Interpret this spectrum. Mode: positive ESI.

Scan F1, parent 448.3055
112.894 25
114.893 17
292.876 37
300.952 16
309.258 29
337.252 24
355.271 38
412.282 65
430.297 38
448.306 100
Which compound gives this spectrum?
The ion is C26H42NO5+. Retention time: 0.4 min.

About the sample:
Sample origin: Homo sapiens
Study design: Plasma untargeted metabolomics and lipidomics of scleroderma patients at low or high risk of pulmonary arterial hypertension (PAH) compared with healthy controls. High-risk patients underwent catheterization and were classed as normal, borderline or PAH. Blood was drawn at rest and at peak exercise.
Treatment: peak exercise
Clinical group: scleroderma, low risk of PAH
Method: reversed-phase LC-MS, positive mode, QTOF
Material: plasma
Study: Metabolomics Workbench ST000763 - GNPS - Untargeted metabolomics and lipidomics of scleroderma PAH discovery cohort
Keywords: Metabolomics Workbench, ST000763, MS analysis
